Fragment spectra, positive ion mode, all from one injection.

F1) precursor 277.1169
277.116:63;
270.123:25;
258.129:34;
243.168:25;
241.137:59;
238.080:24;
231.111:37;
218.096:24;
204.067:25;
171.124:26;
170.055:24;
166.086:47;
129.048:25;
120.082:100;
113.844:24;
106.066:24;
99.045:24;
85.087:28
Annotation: C14H17N2O4+; most likely C14H16N2O4 as [M+H]+. No structure assigned. tR 2.6 min.

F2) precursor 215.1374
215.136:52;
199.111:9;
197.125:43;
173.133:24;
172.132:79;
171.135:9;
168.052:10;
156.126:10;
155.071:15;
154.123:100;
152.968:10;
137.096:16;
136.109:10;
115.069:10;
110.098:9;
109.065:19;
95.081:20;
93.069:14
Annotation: Mass differences fit HNCO to 172.132. Small ions: 154.123 C9H16NO+. tR 2.7 min.

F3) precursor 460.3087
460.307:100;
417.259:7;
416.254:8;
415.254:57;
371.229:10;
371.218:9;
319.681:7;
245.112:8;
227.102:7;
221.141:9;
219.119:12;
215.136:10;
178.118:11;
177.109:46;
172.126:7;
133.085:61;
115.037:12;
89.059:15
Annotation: Small ions: 89.059 C4H9O2+. tR 2.7 min.

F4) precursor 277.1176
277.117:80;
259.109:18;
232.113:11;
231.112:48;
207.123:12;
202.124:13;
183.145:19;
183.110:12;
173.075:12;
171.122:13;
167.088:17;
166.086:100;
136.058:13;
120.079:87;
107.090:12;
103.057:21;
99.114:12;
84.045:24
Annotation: Composition C14H17N2O4+; not identified further. This scan alone may not settle the call. tR 2.7 min.

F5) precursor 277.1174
277.116:94 [C14H17N2O4+ precursor];
267.100:10;
260.176:10;
246.172:10;
241.138:11;
232.117:15;
231.807:8;
231.113:34 [C13H15N2O2+ (loss of CH2O2)];
230.070:10;
186.088:12;
174.084:11;
167.088:10;
166.085:71 [C9H12NO2+];
166.061:10;
151.039:9 [C8H7O3+];
149.064:10;
120.081:100 [C8H10N+];
84.066:9
Annotation: C14H17N2O4+; most likely C14H16N2O4 as [M+H]+. No structure assigned. Class: Carboxylic acids and derivatives. Estimated probability 0.83. tR 2.7 min.

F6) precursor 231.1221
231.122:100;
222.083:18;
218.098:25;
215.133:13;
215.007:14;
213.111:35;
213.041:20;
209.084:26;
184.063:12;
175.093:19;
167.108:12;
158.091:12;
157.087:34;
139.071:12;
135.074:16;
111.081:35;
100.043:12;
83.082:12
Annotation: Composition C11H19O5+; not identified further. Some main peaks are unassigned, so the spectrum may be mixed. tR 2.7 min.

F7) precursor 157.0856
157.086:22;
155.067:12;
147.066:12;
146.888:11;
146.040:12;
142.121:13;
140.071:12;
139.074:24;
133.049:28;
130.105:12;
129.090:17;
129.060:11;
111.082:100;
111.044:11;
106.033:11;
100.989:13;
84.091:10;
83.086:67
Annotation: Best ion formula, uncertain: C8H13O3+. tR 2.8 min.

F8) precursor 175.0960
175.096:82 [C8H15O4+ precursor];
163.049:6;
158.092:10;
157.987:5;
157.085:100 [C8H13O3+ (loss of H2O)];
147.882:4;
139.077:8;
132.946:4;
129.087:14;
121.062:4;
114.092:5;
113.097:8 [C7H13O+ (loss of CH2O3)];
111.080:22 [C7H11O+ (loss of CH2O2 + H2O)];
111.042:5;
95.083:4;
94.080:5;
87.085:8;
83.086:8 [C6H11+ (loss of C2H4O4)]
Annotation: C8H15O4+; most likely C8H14O4 as [M+H]+. No structure assigned. This scan alone may not settle the call. Estimated probability 0.82. tR 2.8 min.

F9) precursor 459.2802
459.281:100 [C20H43O11+ precursor];
415.252:13 [C18H39O10+ (loss of C2H4O)];
371.222:7;
327.200:8 [C14H31O8+ (*OCCOCCOCCOCCOCCOCCOCCO)];
265.161:13;
241.097:14;
240.093:7;
239.152:6;
239.088:14;
221.139:17 [C10H21O5+ (*CCOCCOCCOCCOCCO)];
219.120:6;
178.111:8;
177.113:61;
134.090:5;
133.086:77 [C6H13O3+ (*CCOCCOCCO)];
131.070:7 [C6H11O3+];
89.060:38 [C4H9O2+ (*CCOCCO)];
87.046:7
Annotation: [M+H]+ of C20H42O11, probably decaethylene glycol, OCCOCCOCCOCCOCCOCCOCCOCCOCCOCCO. This scan alone may not settle the call. Estimated probability 0.77. tR 2.8 min.
Ranked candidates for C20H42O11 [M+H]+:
- decaethylene glycol, OCCOCCOCCOCCOCCOCCOCCOCCOCCOCCO 0.77
- COC(COCCOCCOCCOCCOCCOCCOCCOCCO)OC 0.03
- not listed 0.20

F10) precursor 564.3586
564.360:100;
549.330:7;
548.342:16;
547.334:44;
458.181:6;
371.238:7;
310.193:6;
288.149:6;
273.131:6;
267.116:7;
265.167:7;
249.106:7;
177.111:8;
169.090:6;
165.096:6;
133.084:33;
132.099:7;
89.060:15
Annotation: Best ion formula, uncertain: C24H54NO13+. This scan alone may not settle the call. tR 2.9 min.

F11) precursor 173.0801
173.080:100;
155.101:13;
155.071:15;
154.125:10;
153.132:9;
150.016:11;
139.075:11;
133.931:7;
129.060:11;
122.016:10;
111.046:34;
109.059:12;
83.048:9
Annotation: Best ion formula, uncertain: C8H13O4+. tR 2.9 min.

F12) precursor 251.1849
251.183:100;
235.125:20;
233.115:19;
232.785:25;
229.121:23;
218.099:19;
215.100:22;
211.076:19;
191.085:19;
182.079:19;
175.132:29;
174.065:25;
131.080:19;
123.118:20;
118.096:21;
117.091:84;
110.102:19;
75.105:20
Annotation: Small ions: 117.091 C6H13O2+. tR 3.0 min.

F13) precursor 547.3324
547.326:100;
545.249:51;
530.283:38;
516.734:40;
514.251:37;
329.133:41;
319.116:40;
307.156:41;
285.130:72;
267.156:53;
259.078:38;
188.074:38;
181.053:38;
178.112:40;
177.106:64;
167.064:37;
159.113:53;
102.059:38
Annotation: Best ion formula, uncertain: C24H51O13+. This scan alone may not settle the call. Some main peaks are unassigned, so the spectrum may be mixed. tR 3.0 min.

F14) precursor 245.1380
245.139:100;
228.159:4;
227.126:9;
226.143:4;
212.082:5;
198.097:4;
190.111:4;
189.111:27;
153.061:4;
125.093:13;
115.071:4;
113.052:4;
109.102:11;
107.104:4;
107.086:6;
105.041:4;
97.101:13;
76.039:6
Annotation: Best ion formula, uncertain: C12H21O5+. tR 3.0 min.

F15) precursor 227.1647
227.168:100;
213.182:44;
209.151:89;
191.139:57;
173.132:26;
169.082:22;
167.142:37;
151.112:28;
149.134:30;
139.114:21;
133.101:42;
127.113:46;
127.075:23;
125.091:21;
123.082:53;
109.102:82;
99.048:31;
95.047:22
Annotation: Small ions: 173.132 C13H17+, 151.112 C10H15O+, 109.102 C8H13+. tR 3.0 min.

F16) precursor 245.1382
245.138:100 [C12H21O5+ precursor];
228.157:3;
228.136:3;
227.127:17 [C12H19O4+ (loss of H2O)];
209.111:1;
190.117:4;
189.110:17 [C9H17O4+ (loss of C3H4O)];
172.103:2;
171.101:16 [C9H15O3+ (loss of C3H6O2)];
153.122:1;
153.089:2;
135.079:2;
126.097:2;
125.096:16 [C8H13O+];
109.102:3 [C8H13+];
107.086:4 [C8H11+];
97.101:11 [C7H13+];
93.068:2
Annotation: Composition C12H21O5+; not identified further. Estimated probability 0.96. tR 3.1 min.

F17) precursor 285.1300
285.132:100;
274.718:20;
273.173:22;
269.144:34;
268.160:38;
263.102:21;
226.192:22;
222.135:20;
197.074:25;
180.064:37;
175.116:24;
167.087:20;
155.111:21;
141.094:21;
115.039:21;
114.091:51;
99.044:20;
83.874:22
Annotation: Best ion formula, uncertain: C12H22NaO6+. Another ion of the same compound would help confirm this. Some main peaks are unassigned, so the spectrum may be mixed. tR 3.2 min.

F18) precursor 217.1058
217.106:100 [C10H17O5+ precursor];
200.176:7;
199.101:9;
195.056:7;
173.114:6;
173.081:59 [C8H13O4+ (loss of C2H4O)];
171.065:7 [C8H11O4+ (loss of C2H6O)];
162.055:11;
155.069:31 [C8H11O3+ (loss of C2H6O2)];
153.053:8 [C8H9O3+ (loss of C2H8O2)];
152.078:10;
141.006:6;
136.083:7;
128.079:8;
127.073:7;
111.043:23 [C6H7O2+];
85.069:6;
83.086:7 [C6H11+]
Annotation: Best ion formula, uncertain: C10H17O5+. May be an in-source fragment. Estimated probability 0.78. tR 3.2 min.

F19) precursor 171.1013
171.098:18;
159.065:11;
152.179:8;
151.051:10;
143.103:11;
135.082:15;
132.008:14;
130.971:8;
125.096:100 [C8H13O+ (loss of CH2O2)];
111.077:23;
107.110:9;
107.085:25 [C8H11+ (loss of CH2O2 + H2O)];
98.108:9;
97.101:56 [C7H13+ (loss of C2H2O3)];
93.999:10;
85.063:18;
83.086:13 [C6H11+ (loss of C3H4O3)];
81.068:9
Annotation: Composition C9H15O3+; not identified further. This scan alone may not settle the call. Estimated probability 0.98. tR 3.2 min.

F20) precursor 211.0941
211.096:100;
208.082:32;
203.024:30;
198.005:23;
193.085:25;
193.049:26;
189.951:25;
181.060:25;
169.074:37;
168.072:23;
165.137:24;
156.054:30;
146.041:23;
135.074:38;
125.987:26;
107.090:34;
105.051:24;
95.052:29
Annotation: Mass differences fit H2O to 193.085. tR 3.3 min.

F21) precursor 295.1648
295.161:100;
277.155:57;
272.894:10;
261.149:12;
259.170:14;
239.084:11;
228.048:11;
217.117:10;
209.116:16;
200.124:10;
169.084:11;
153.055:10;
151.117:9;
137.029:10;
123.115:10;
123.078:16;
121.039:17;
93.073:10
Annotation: Tentative formulas, best first: C15H23N2O4+ 0.54. If right, neutral C15H22N2O4, [M+H]+. Assuming C15H23N2O4+: assigned ions: 277.155 C15H21N2O3+, 217.117 C9H17N2O4+, 209.116 C12H17O3+, 153.055 C8H9O3+, 121.039 C6H5N2O+. Mass differences fit H2O to 277.155, C6H6 to 217.117. tR 3.3 min.

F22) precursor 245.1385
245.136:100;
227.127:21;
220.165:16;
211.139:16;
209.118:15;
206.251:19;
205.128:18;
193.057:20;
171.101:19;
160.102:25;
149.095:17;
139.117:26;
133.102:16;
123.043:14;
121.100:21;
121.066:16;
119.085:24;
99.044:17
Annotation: Best ion formula, uncertain: C12H21O5+. This scan alone may not settle the call. Some main peaks are unassigned, so the spectrum may be mixed. tR 3.3 min.

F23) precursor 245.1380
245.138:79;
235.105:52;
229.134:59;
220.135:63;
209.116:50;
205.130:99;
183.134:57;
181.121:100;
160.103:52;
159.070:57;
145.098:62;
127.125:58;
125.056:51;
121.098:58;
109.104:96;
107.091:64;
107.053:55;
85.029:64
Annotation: Best ion formula, uncertain: C12H21O5+. Some main peaks are unassigned, so the spectrum may be mixed. tR 3.3 min.

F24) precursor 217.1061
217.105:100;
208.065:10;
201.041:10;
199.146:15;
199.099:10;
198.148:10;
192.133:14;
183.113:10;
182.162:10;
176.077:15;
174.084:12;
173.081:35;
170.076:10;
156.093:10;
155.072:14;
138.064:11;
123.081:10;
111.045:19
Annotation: Best ion formula, uncertain: C10H17O5+. tR 3.4 min.

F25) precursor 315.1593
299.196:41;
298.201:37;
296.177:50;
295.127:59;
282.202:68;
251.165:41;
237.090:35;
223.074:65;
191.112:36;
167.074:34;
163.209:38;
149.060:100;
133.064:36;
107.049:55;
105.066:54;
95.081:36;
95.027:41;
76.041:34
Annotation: Composition C19H23O4+; not identified further. This scan alone may not settle the call. tR 3.4 min.

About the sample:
Species: Homo sapiens
MS platform: maXis
Clinical group: healthy
Method: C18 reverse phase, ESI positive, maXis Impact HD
Material: skin swab, pinky finger
Extract: ethanol-water (1:1)
Data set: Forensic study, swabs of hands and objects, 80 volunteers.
